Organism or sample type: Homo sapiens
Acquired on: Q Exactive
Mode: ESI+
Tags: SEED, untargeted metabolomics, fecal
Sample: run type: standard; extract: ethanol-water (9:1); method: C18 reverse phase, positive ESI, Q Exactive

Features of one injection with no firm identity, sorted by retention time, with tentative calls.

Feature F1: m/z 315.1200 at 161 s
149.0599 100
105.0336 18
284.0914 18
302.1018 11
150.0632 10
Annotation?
Likely Diethylene glycol dibenzoate, O=C(OCCOCCOC(=O)c1ccccc1)c1ccccc1 (C18H18O5, [M+H]+). This scan alone may not settle the call. Confidence 0.73.
Possible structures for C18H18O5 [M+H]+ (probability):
- Diethylene glycol dibenzoate, O=C(OCCOCCOC(=O)c1ccccc1)c1ccccc1 0.73
- none of these 0.27

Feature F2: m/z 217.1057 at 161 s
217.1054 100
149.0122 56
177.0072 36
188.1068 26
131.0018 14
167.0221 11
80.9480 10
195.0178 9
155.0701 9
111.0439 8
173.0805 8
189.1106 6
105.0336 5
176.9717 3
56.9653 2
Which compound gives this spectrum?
Ion formula probably C13H14NO2+. The selected precursor is its M+1 isotope peak.

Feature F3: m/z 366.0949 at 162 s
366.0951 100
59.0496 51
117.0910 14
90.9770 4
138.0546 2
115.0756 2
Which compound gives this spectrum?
Ion formula probably C18H17NNaO6+. Another ion of the same compound would help confirm this. Confidence 0.74.

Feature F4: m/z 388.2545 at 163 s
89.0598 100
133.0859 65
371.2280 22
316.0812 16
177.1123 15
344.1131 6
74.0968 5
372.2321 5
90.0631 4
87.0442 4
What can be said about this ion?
Precursor loses NH3 to 371.2280. Likely Octaethylene glycol, OCCOCCOCCOCCOCCOCCOCCOCCO (C16H34O9, [M+NH4]+). Confidence 0.89.
Possible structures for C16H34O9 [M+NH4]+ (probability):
- Octaethylene glycol, OCCOCCOCCOCCOCCOCCOCCOCCO 0.89
- none of these 0.11

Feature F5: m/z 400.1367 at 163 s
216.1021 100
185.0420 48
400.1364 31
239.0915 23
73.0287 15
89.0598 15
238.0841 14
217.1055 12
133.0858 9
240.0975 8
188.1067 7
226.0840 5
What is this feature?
Precursor loses C6H10O5 to 238.0841. C19H23NNaO7+; most likely C19H23NO7 as [M+Na]+. No structure assigned. Confidence 0.84.

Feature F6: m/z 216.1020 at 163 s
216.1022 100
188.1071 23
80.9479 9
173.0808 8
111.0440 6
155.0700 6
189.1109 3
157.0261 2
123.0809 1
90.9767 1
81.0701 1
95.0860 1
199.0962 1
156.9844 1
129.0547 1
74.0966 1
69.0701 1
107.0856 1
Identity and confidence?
Precursor loses CO to 188.1071. Fragments: 188.1071 C12H14NO+, 123.0809 C8H11O+, 111.0440 C6H7O2+, 81.0701 C6H9+. Ion formula probably C13H14NO2+. Confidence 0.53.

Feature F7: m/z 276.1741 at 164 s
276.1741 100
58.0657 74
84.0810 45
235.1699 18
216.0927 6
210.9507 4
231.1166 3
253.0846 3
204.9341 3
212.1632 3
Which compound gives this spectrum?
Fragments: 231.1166 C18H15+, 84.0810 C5H10N+, 58.0657 C3H8N+. [M+H]+ of C20H21N; best candidate, uncertain: cyclobenzaprine, CN(C)CCC=C1c2ccccc2C=Cc2ccccc21. Confidence 0.54.
Possible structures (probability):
- cyclobenzaprine, CN(C)CCC=C1c2ccccc2C=Cc2ccccc21 as [M+H]+ 0.54
- E-10-Hydroxyamitriptyline, CN(C)CCC=C1c2ccccc2CC(O)c2ccccc21 as [M+H-H2O]+ 0.12
- none of these 0.34

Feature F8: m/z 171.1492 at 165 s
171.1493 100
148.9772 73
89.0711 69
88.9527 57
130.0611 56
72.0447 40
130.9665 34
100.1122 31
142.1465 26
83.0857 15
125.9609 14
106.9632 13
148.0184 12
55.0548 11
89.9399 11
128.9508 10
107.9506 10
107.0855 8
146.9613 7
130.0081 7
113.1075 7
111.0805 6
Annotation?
Assigned ions: 107.0855 C8H11+, 100.1122 C6H14N+, 89.0711 C3H9N2O+, 83.0857 C6H11+, 72.0447 C3H6NO+, 55.0548 C4H7+. C9H19N2O+; most likely C9H18N2O as [M+H]+. No structure assigned.

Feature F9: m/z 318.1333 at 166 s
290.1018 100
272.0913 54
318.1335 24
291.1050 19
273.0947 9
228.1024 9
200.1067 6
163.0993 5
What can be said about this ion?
Precursor loses C2H4 to 290.1018, C2H6O to 272.0913. Assigned ions: 290.1018 C15H16NO5+, 272.0913 C15H14NO4+, 228.1024 C14H14NO2+, 200.1067 C13H14NO+. C17H20NO5+; most likely C17H19NO5 as [M+H]+. No structure assigned. Confidence 0.88.

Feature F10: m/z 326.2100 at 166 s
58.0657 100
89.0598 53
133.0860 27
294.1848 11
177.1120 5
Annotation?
Precursor loses CH4O to 294.1848. Ion formula probably C21H28NO2+. Confidence 0.68.

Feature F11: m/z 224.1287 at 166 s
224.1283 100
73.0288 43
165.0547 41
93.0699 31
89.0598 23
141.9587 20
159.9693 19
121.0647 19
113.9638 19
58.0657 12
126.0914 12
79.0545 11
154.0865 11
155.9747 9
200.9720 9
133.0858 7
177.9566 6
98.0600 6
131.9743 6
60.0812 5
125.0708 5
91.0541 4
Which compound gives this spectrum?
Precursor loses C3H9N to 165.0547. Ion formula probably C12H18NO3+. Confidence 0.85.

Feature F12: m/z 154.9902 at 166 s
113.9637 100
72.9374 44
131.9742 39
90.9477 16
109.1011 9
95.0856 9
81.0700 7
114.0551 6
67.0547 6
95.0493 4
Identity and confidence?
Reads as inorganic or metal-containing ion. Confidence 0.80.

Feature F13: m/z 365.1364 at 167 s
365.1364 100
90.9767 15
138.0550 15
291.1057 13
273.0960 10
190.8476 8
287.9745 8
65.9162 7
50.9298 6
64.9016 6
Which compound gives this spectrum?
Ion formula probably C20H22NaO5+. This scan alone may not settle the call.

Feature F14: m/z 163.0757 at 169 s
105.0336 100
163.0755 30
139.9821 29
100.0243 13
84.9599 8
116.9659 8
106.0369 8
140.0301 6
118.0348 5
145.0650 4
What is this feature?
Ion formula C10H11O2+; adduct and structure open. This scan alone may not settle the call. Confidence 0.96.
Possible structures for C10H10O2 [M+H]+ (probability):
- Allyl benzoate, C=CCOC(=O)c1ccccc1 0.30
- Benzoylacetone, CC(=O)CC(=O)c1ccccc1 0.04
- none of these 0.66

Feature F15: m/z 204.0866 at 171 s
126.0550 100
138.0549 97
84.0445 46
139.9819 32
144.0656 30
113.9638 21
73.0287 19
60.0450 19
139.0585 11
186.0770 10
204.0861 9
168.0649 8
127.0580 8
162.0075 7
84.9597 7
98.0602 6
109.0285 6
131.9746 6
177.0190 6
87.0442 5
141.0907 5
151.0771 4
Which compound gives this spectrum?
Precursor loses C2H4O2 to 144.0656. [M+H-H2O]+ of C8H15NO6; a weak lead is N-acetylglucosamine, CC(=O)NC1C(O)OC(CO)C(O)C1O or something close to it. Confidence 0.65.
Possible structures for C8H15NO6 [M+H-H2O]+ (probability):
- N-acetylglucosamine, CC(=O)NC1C(O)OC(CO)C(O)C1O 0.26
- N-Acetyl-D-Mannosamine, CC(=O)NC(C=O)C(O)C(O)C(O)CO 0.06
- none of these 0.68

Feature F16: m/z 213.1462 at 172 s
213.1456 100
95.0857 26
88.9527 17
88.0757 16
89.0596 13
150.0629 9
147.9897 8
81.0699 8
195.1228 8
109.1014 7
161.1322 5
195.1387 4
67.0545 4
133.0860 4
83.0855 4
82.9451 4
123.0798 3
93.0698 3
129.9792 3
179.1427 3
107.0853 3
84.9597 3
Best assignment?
Ion formula probably C10H22NaO3+. Another ion of the same compound would help confirm this.

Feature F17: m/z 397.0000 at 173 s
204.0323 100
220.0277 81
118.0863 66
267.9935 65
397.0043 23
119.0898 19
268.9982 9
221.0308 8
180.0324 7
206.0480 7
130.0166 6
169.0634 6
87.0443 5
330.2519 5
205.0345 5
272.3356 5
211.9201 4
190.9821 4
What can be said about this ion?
By mass alone: 118.0863 C5H12NO2+, 87.0443 C4H7O2+. No formula scored well. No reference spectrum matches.

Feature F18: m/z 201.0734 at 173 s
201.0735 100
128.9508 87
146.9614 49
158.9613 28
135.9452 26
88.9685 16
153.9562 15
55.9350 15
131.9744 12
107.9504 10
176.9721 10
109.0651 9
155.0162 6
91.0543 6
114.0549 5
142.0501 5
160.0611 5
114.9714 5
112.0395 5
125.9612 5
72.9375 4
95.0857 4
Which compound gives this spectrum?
Reads as inorganic or metal-containing ion. Confidence 0.80.

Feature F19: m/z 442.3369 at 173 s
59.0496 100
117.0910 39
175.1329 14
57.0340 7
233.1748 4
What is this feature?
Likely PPG (7), CC(O)COC(C)COC(C)COC(C)COC(C)COC(C)COC(C)CO (C21H44O8, [M+NH4]+). Likely class: Organooxygen compounds. Confidence 0.86.
Possible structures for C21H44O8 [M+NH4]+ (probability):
- PPG (7), CC(O)COC(C)COC(C)COC(C)COC(C)COC(C)COC(C)CO 0.86
- CC(O)COCC(C)OCC(C)OCC(C)OCC(C)OCC(C)OCC(C)O 0.03
- none of these 0.11

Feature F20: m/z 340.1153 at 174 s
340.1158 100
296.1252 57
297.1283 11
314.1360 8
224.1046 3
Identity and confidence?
Precursor loses CO2 to 296.1252. C17H19NNaO5+; most likely C17H19NO5 as [M+Na]+. No structure assigned. Another ion of the same compound would help confirm this. Confidence 0.74.

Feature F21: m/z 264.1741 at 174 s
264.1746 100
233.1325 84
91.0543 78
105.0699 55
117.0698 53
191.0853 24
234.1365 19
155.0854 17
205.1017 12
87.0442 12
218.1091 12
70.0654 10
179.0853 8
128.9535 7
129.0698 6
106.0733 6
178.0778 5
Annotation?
Precursor loses CH5N to 233.1325, C3H9N to 205.1017. Likely Nortriptyline, CNCCC=C1c2ccccc2CCc2ccccc21 (C19H21N, [M+H]+). Likely class: Dibenzocycloheptenes. Confidence 0.74.
Possible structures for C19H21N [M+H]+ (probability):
- Nortriptyline, CNCCC=C1c2ccccc2CCc2ccccc21 0.74
- none of these 0.26

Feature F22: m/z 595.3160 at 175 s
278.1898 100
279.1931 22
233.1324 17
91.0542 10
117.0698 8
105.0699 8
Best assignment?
By mass alone: 117.0698 C9H9+, 105.0699 C8H9+, 91.0542 C7H7+. No formula scored well. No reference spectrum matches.
